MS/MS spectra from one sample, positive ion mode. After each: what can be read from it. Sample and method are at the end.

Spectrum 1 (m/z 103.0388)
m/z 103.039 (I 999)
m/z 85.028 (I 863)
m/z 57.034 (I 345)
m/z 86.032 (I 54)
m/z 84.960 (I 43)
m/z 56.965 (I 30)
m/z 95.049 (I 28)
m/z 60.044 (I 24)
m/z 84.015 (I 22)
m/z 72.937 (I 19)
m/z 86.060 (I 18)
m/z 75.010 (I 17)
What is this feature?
Best ion formula, uncertain: C4H7O3+. Retention 0.9 min.
Assigned peaks: 103.039 = precursor; 85.028 = C4H5O2+ (loss of H2O); 57.034 = C3H5O+ (loss of CH2O2)

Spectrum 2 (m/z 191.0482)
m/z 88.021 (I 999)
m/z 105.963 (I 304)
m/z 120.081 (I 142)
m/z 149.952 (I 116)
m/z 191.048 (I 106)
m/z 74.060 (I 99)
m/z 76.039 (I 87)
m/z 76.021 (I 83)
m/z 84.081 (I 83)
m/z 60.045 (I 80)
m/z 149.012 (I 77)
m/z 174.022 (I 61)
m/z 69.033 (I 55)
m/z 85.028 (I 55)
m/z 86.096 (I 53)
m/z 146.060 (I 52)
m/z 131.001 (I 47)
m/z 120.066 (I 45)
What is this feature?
Likely formula C6H10N2O3S ([M+H]+, ion C6H11N2O3S+). Likely class: Carboxylic acids and derivatives. Retention 0.6 min.
Possible structures for C6H10N2O3S [M+H]+ (probability): 2-[[(4R)-1,3-thiazolidine-4-carbonyl]amino]acetic acid, O=C(O)CNC(=O)C1CSCN1 (in silico), p=0.19; none of these, p=0.81
Assigned peaks: 191.048 = precursor; 174.022 = C6H8NO3S+ (loss of NH3); 120.066 = C4H10NO3+ (loss of C2HNS); 88.021 = C3H6NS+ (loss of C3H5NO3); 85.028 = C4H5O2+ (loss of C2H6N2OS); 84.081 = C5H10N+ (loss of CHNO3S); 76.039 = C2H6NO2+ (loss of C4H5NOS); 76.021 = C2H6NS+ (loss of C4H5NO3); 74.060 = C3H8NO+ (loss of C3H3NO2S); 69.033 = C4H5O+ (loss of C2H6N2O2S); 60.045 = C2H6NO+ (loss of C4H5NO2S)

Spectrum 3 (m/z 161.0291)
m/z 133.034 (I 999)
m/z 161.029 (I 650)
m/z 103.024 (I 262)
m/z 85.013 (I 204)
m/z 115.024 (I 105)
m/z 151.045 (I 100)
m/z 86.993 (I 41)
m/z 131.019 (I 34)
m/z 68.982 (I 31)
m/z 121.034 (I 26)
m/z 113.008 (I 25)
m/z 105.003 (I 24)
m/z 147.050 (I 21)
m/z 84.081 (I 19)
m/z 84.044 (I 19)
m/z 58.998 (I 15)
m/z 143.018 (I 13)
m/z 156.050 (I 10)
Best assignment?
Likely magnesium adduct ion: MgC4H9O5+. Retention 0.3 min.

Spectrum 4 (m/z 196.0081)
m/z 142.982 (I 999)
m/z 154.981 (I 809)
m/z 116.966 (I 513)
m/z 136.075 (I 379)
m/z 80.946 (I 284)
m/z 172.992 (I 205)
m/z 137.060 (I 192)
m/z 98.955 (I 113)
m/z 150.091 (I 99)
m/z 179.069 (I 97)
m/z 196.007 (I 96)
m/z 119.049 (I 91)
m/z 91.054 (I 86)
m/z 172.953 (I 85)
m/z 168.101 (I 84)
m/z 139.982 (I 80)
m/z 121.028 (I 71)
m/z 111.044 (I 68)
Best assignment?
Reads as metal adduct ion. Retention 1.0 min.

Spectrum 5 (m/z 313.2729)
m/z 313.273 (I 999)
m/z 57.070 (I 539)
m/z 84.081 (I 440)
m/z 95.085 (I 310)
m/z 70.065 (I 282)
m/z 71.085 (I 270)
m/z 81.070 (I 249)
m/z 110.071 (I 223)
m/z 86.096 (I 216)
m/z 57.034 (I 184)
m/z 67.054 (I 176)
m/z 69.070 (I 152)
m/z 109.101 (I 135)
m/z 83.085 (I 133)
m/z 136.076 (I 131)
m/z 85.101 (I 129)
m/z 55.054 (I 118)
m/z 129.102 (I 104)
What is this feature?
Low-mass fragments fit 110.071 C5H8N3+, 109.101 C8H13+, 95.085 C7H11+, 86.096 C5H12N+, 85.101 C6H13+, 84.081 C5H10N+, 83.085 C6H11+, 81.070 C6H9+, 71.085 C5H11+, 70.065 C4H8N+, 69.070 C5H9+, 67.054 C5H7+, 57.070 C4H9+, 57.034 C3H5O+, 55.054 C4H7+. Commonly read as 110.071 (histidine immonium), 86.096 (leucine or isoleucine immonium), 84.081 (lysine or pipecolate immonium), though other structures fit. Retention 0.8 min.

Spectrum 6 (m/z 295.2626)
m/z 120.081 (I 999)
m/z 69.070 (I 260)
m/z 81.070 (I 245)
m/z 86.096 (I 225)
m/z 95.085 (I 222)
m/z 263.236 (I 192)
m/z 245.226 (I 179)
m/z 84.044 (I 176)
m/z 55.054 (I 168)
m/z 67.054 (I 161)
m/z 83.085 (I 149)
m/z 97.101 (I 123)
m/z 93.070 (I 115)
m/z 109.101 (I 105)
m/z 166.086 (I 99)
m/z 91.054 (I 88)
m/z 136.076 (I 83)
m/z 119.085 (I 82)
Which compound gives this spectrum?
Losses from the precursor: CH4O to 263.236. Low-mass fragments fit 109.101 C8H13+, 97.101 C7H13+, 95.085 C7H11+, 93.070 C7H9+, 91.054 C7H7+, 86.096 C5H12N+, 84.044 C4H6NO+, 83.085 C6H11+, 81.070 C6H9+, 69.070 C5H9+, 67.054 C5H7+, 55.054 C4H7+. Commonly read as 86.096 (leucine or isoleucine immonium), 84.044 (glutamate or glutamine fragment), though other structures fit. Retention 0.8 min.

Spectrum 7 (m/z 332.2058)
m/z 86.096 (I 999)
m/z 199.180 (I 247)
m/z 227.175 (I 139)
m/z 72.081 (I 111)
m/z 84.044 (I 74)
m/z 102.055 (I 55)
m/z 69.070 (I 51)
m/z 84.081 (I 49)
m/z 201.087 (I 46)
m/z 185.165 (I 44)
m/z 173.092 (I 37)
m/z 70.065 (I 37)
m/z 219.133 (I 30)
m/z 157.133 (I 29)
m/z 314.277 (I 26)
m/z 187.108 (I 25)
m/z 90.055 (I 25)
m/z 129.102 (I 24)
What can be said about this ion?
Likely formula C16H29NO6 ([M+H]+, ion C16H30NO6+). Retention 1.0 min.
Assigned peaks: 102.055 = C4H8NO2+; 86.096 = C5H12N+; 84.081 = C5H10N+; 84.044 = C4H6NO+; 72.081 = C4H10N+; 69.070 = C5H9+

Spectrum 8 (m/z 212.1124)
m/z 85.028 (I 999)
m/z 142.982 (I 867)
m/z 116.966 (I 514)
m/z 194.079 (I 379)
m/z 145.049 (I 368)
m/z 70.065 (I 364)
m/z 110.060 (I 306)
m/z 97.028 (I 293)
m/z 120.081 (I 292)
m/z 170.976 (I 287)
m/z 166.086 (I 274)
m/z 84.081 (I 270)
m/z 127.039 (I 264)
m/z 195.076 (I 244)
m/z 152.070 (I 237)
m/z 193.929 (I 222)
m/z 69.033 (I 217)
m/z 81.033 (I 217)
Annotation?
Best ion formula, uncertain: C7H18NO6+. Retention 0.8 min.

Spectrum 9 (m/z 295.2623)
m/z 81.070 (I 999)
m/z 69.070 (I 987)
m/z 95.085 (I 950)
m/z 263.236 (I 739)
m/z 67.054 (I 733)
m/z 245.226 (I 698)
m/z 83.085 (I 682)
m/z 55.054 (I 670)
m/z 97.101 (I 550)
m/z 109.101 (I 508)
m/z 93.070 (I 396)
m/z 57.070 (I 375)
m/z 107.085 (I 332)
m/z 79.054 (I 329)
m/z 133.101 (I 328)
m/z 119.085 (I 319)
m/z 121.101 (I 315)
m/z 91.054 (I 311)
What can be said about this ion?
A weak lead: FA 18:1;O methyl ester, C19H36O3, [M+H-H2O]+. Retention 0.1 min.
Assigned peaks: 263.236 = C18H31O+ (loss of CH4O); 245.226 = C18H29+ (loss of CH6O2); 133.101 = C10H13+ (loss of C9H22O2); 121.101 = C9H13+ (loss of C10H22O2); 119.085 = C9H11+ (loss of C10H24O2); 109.101 = C8H13+ (loss of C11H22O2); 107.085 = C8H11+ (loss of C11H24O2); 97.101 = C7H13+ (loss of C12H22O2); 95.085 = C7H11+; 93.070 = C7H9+; 91.054 = C7H7+; 83.085 = C6H11+; 81.070 = C6H9+; 79.054 = C6H7+; 69.070 = C5H9+; 67.054 = C5H7+; 57.070 = C4H9+; 55.054 = C4H7+

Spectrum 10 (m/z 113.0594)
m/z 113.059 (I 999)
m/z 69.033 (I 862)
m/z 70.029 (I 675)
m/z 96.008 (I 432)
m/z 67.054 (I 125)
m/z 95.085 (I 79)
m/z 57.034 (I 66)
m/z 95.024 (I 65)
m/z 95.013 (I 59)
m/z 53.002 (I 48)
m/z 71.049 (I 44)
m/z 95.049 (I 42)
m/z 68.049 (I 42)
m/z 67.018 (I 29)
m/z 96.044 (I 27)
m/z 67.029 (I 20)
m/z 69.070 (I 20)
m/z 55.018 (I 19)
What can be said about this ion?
The ion is C6H9O2+. Retention 0.2 min.

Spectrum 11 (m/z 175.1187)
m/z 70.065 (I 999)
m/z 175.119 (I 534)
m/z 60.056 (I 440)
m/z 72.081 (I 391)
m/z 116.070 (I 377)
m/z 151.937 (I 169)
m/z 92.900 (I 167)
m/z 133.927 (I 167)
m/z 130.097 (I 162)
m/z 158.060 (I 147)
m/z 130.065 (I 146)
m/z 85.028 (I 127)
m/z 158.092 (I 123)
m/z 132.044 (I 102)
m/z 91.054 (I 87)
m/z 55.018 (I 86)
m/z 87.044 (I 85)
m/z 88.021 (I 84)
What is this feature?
[M+H]+ of C6H14N4O2, probably Arginine, NC(N)=NCCCC(N)C(=O)O. Likely class: Carboxylic acids and derivatives. Retention 0.8 min.
Possible structures for C6H14N4O2 [M+H]+ (probability): Arginine, NC(N)=NCCCC(N)C(=O)O, p=0.86; none of these, p=0.14
Assigned peaks: 175.119 = precursor; 158.092 = C6H12N3O2+ (loss of NH3); 130.097 = C5H12N3O+ (loss of CH3NO); 116.070 = C5H10NO2+ (loss of CH5N3); 87.044 = C4H7O2+ (loss of C2H8N4); 85.028 = C4H5O2+ (loss of C2H10N4); 72.081 = C4H10N+ (loss of C2H5N3O2); 70.065 = C4H8N+ (loss of C2H7N3O2); 55.018 = C3H3O+ (loss of C3H12N4O)

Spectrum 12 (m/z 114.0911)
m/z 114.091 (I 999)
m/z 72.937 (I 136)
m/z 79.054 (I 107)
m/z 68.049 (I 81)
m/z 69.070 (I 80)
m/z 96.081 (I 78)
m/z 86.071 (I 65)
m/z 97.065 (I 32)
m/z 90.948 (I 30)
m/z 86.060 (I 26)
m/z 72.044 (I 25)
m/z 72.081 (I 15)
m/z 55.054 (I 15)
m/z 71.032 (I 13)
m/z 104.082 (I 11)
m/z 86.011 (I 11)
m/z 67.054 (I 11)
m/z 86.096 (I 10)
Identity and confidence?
Tentatively Caprolactam, OC1=NCCCCC1 (C6H11NO, [M+H]+). Retention 1.0 min.
Possible structures (probability): Caprolactam, OC1=NCCCCC1 as [M+H]+, p=0.53; Aminocaproic acid, NCCCCCC(=O)O as [M+H-H2O]+, p=0.04; none of these, p=0.43
Assigned peaks: 114.091 = precursor; 97.065 = C6H9O+ (loss of NH3); 96.081 = C6H10N+ (loss of H2O); 86.096 = C5H12N+ (loss of CO); 86.060 = C4H8NO+ (loss of C2H4); 79.054 = C6H7+ (loss of H2O + NH3); 72.081 = C4H10N+ (loss of C2H2O); 72.044 = C3H6NO+ (loss of C3H6); 69.070 = C5H9+ (loss of CH3NO); 68.049 = C4H6N+ (loss of C2H6O); 67.054 = C5H7+ (loss of CH5NO); 55.054 = C4H7+ (loss of C2H5NO)

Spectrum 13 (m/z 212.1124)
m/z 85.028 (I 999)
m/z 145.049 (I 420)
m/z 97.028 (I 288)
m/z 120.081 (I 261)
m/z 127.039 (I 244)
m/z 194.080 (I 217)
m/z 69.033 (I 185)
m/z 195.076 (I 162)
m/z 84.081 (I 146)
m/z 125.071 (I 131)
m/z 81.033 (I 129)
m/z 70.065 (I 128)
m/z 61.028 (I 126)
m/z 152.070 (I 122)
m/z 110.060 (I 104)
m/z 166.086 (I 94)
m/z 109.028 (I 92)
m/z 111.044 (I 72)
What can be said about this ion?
Likely Methyl beta-galactoside, COC1OC(CO)C(O)C(O)C1O or a close isomer (C7H14O6, [M+NH4]+). Retention 0.5 min.
Possible structures for C7H14O6 [M+NH4]+ (probability): Methyl beta-galactoside, COC1OC(CO)C(O)C(O)C1O, p=0.81; none of these, p=0.19
Assigned peaks: 145.049 = C6H9O4+ (loss of CH9NO2); 127.039 = C6H7O3+ (loss of CH11NO3); 111.044 = C6H7O2+ (loss of CH11NO4); 109.028 = C6H5O2+ (loss of CH13NO4); 97.028 = C5H5O2+ (loss of C2H13NO4); 85.028 = C4H5O2+ (loss of C3H13NO4); 81.033 = C5H5O+ (loss of C2H13NO5); 69.033 = C4H5O+ (loss of C3H13NO5); 61.028 = C2H5O2+ (loss of C5H13NO4)

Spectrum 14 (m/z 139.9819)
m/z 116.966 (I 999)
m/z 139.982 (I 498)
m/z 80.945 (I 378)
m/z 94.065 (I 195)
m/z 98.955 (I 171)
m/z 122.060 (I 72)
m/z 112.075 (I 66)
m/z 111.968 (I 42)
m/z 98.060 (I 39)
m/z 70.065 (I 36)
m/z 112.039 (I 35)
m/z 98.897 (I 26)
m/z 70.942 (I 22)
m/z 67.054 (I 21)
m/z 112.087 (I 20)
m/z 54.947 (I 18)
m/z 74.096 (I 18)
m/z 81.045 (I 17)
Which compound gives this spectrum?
Reads as inorganic or metal-containing ion. Retention 1.0 min.

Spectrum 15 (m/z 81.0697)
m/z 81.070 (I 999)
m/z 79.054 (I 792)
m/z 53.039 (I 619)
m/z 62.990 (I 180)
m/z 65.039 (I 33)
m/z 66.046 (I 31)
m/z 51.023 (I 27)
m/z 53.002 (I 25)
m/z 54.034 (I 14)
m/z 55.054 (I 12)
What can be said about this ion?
The ion is C6H9+. Retention 0.0 min.

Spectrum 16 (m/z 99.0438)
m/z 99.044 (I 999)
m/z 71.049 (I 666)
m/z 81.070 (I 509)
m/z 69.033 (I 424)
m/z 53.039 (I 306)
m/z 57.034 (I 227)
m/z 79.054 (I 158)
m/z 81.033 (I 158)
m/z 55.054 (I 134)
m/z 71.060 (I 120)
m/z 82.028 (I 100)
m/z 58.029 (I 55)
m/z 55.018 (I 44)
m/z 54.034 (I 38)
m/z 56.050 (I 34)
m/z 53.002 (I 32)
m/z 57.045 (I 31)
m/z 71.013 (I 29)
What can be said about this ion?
The ion is C5H7O2+. A better scan would help confirm this. Retention 0.0 min.
Assigned peaks: 99.044 = precursor; 81.033 = C5H5O+ (loss of H2O); 71.049 = C4H7O+ (loss of CO); 71.013 = C3H3O2+ (loss of C2H4); 69.033 = C4H5O+ (loss of CH2O); 57.034 = C3H5O+ (loss of C2H2O); 55.054 = C4H7+ (loss of CO2); 55.018 = C3H3O+ (loss of C2H4O); 53.039 = C4H5+ (loss of CH2O2); 53.002 = C3HO+ (loss of C2H6O)

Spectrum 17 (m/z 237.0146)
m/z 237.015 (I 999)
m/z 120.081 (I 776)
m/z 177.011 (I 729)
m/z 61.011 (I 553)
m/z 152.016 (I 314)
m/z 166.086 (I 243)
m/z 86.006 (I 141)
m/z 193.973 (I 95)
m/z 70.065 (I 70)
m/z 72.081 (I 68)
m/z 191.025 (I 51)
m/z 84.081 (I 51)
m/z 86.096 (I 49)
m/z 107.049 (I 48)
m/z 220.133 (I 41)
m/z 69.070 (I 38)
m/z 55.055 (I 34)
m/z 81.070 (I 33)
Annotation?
The ion is C10H9N2OS2+. Retention 0.9 min.
Assigned peaks: 237.015 = precursor; 177.011 = C8H5N2OS+ (loss of C2H4S); 152.016 = C7H6NOS+ (loss of C3H3NS); 107.049 = C7H7O+ (loss of C3H2N2S2); 86.006 = C3H4NS+ (loss of C7H5NOS); 61.011 = C2H5S+ (loss of C8H4N2OS)

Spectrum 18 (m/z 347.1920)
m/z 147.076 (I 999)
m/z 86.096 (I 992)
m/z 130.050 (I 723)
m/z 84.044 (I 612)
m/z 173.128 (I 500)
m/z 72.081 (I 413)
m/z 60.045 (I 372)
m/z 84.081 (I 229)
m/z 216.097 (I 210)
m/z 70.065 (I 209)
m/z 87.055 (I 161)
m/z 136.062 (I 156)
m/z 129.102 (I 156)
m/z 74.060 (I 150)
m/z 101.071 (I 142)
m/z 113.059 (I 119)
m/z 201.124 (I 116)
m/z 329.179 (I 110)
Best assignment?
Likely formula C14H26N4O6 ([M+H]+, ion C14H27N4O6+). Retention 0.6 min.
Possible structures for C14H26N4O6 [M+H]+ (probability): Leu-Ser-Gln, CC(C)CC(N)C(=O)NC(CO)C(=O)NC(CCC(N)=O)C(=O)O, p=0.08; Ser-Leu-Gln, CC(C)CC(NC(=O)C(N)CO)C(=O)NC(CCC(N)=O)C(=O)O, p=0.06; none of these, p=0.86
Assigned peaks: 216.097 = C8H14N3O4+ (loss of C6H13NO2); 201.124 = C9H17N2O3+ (loss of C5H10N2O3); 173.128 = C8H17N2O2+ (loss of C6H10N2O4); 147.076 = C5H11N2O3+; 130.050 = C5H8NO3+; 129.102 = C6H13N2O+; 113.059 = C6H9O2+; 101.071 = C4H9N2O+; 87.055 = C3H7N2O+; 86.096 = C5H12N+; 84.081 = C5H10N+; 84.044 = C4H6NO+; 74.060 = C3H8NO+; 72.081 = C4H10N+; 70.065 = C4H8N+; 60.045 = C2H6NO+

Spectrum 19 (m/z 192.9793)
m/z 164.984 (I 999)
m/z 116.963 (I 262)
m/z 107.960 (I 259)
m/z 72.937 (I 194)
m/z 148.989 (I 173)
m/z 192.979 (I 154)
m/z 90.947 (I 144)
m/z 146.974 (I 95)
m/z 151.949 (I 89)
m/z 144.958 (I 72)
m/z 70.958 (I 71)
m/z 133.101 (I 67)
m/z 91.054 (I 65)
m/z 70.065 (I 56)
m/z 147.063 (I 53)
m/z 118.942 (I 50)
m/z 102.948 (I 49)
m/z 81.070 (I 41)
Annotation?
Likely iron adduct ion: FeC4H9O5+. Retention 0.9 min.

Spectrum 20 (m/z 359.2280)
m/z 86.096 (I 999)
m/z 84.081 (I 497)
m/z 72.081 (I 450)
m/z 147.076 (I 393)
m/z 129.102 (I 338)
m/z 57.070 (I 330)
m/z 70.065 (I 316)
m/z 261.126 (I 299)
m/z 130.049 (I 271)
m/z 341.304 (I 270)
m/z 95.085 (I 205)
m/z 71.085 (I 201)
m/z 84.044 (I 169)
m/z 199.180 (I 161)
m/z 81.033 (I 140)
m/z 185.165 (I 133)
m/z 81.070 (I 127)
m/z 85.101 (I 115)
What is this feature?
Best ion formula, uncertain: C16H31N4O5+. Retention 1.0 min.
Possible structures for C16H30N4O5 [M+H]+ (probability): Val-Ile-Gln, CCC(C)C(NC(=O)C(N)C(C)C)C(=O)NC(CCC(N)=O)C(=O)O, p=0.16; Leu-Val-Gln, CC(C)CC(N)C(=O)NC(C(=O)NC(CCC(N)=O)C(=O)O)C(C)C, p=0.11; Ile-Val-Gln, CCC(C)C(N)C(=O)NC(C(=O)NC(CCC(N)=O)C(=O)O)C(C)C, p=0.08; Val-Leu-Gln, CC(C)CC(NC(=O)C(N)C(C)C)C(=O)NC(CCC(N)=O)C(=O)O, p=0.04; none of these, p=0.61
Assigned peaks: 199.180 = C11H23N2O+ (loss of C5H8N2O4); 185.165 = C10H21N2O+ (loss of C6H10N2O4); 147.076 = C5H11N2O3+; 130.049 = C5H8NO3+; 129.102 = C6H13N2O+; 95.085 = C7H11+; 86.096 = C5H12N+; 85.101 = C6H13+; 84.081 = C5H10N+; 84.044 = C4H6NO+; 81.070 = C6H9+; 81.033 = C5H5O+; 72.081 = C4H10N+; 71.085 = C5H11+; 70.065 = C4H8N+; 57.070 = C4H9+

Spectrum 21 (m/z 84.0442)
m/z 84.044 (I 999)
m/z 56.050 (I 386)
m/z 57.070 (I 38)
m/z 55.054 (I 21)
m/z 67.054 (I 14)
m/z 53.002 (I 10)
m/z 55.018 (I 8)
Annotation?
Likely formula C4H5NO ([M+H]+, ion C4H6NO+). Retention 0.2 min.
Assigned peaks: 84.044 = precursor; 56.050 = C3H6N+ (loss of CO)

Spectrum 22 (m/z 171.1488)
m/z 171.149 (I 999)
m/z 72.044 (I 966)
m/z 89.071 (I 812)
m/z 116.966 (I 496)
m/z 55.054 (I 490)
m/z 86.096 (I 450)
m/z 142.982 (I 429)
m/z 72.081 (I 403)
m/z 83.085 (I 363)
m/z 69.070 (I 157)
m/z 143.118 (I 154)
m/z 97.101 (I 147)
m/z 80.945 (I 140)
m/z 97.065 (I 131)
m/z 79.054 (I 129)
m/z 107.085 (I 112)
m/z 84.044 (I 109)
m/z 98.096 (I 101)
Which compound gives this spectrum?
Likely formula C9H18N2O ([M+H]+, ion C9H19N2O+). Retention 0.9 min.
Possible structures for C9H18N2O [M+H]+ (probability): 3-Cyclohexyl-1,1-dimethylurea, CN(C)C(=O)NC1CCCCC1, p=0.15; none of these, p=0.85
Assigned peaks: 171.149 = precursor; 143.118 = C7H15N2O+ (loss of C2H4); 107.085 = C8H11+ (loss of CH8N2O); 98.096 = C6H12N+ (loss of C3H7NO); 97.101 = C7H13+ (loss of C2H6N2O); 97.065 = C6H9O+ (loss of C3H10N2); 89.071 = C3H9N2O+ (loss of C6H10); 86.096 = C5H12N+ (loss of C4H7NO); 84.044 = C4H6NO+ (loss of C5H13N); 83.085 = C6H11+ (loss of C3H8N2O); 79.054 = C6H7+ (loss of C3H12N2O); 72.081 = C4H10N+ (loss of C5H9NO); 72.044 = C3H6NO+ (loss of C6H13N); 69.070 = C5H9+ (loss of C4H10N2O); 55.054 = C4H7+ (loss of C5H12N2O)

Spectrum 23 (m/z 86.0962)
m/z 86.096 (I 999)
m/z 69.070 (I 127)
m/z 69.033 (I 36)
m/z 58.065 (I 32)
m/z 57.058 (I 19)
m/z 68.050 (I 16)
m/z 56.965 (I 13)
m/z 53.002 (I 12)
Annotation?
Likely formula C5H11N ([M+H]+, ion C5H12N+). Retention 1.0 min.
Possible structures for C5H11N [M+H]+ (probability): pentan-2-imine, CCCC(C)=N, p=0.07; Piperidine, C1CCNCC1, p=0.07; none of these, p=0.86
Assigned peaks: 86.096 = precursor; 69.070 = C5H9+ (loss of NH3); 58.065 = C3H8N+ (loss of C2H4)

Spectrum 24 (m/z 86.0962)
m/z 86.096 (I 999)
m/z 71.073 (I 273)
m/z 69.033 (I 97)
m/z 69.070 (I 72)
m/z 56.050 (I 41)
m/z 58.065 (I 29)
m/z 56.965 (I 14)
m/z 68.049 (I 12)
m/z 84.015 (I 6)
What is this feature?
Likely formula C5H11N ([M+H]+, ion C5H12N+). A better scan would help confirm this. Retention 0.2 min.
Possible structures for C5H11N [M+H]+ (probability): 3-methylbut-3-en-2-amine, C=C(C)C(C)N, p=0.18; pent-2-en-3-amine, CC=C(N)CC, p=0.05; 2,2-dimethylcyclopropan-1-amine, CC1(C)CC1N, p=0.05; pent-3-en-2-amine, CC=CC(C)N, p=0.03; none of these, p=0.69
Assigned peaks: 86.096 = precursor; 69.070 = C5H9+ (loss of NH3); 58.065 = C3H8N+ (loss of C2H4); 56.050 = C3H6N+ (loss of C2H6)

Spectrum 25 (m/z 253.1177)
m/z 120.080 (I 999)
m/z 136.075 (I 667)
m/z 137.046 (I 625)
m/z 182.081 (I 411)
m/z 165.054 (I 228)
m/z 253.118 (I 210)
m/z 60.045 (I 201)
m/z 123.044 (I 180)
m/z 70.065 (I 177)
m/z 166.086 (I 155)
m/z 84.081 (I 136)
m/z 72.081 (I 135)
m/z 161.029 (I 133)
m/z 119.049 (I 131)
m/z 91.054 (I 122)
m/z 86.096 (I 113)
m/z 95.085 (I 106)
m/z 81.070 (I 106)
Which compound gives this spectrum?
[M+H]+ of C12H16N2O4; a weak lead is H-Phe-Ser-OH, NC(Cc1ccccc1)C(=O)NC(CO)C(=O)O or something close to it. Retention 0.5 min.
Possible structures for C12H16N2O4 [M+H]+ (probability): H-Phe-Ser-OH, NC(Cc1ccccc1)C(=O)NC(CO)C(=O)O, p=0.40; CC(N)C(=O)NC(Cc1ccc(O)cc1)C(=O)O, p=0.07; none of these, p=0.53
Assigned peaks: 253.118 = precursor; 182.081 = C9H12NO3+ (loss of C3H5NO); 166.086 = C9H12NO2+ (loss of C3H5NO2); 165.054 = C9H9O3+ (loss of C3H8N2O); 136.075 = C8H10NO+ (loss of C4H7NO3); 123.044 = C7H7O2+ (loss of C5H10N2O2); 120.080 = C8H10N+ (loss of C4H7NO4); 119.049 = C8H7O+ (loss of C4H10N2O3); 95.085 = C7H11+ (loss of C5H6N2O4); 91.054 = C7H7+ (loss of C5H10N2O4); 86.096 = C5H12N+ (loss of C7H5NO4); 84.081 = C5H10N+ (loss of C7H7NO4); 81.070 = C6H9+ (loss of C6H8N2O4); 72.081 = C4H10N+ (loss of C8H7NO4); 70.065 = C4H8N+ (loss of C8H9NO4); 60.045 = C2H6NO+ (loss of C10H11NO3)

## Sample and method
Sample origin: Mus musculus
Acquired on: Q Exactive
Preparation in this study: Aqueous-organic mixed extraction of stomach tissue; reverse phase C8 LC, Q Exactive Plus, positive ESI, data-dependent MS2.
Material: stomach tissue
Method: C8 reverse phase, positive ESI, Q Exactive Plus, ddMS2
Health: Chagas disease (infected)
Stomach position: right
Time: 89 days
Dataset: Mice GIMap Stomach Positive
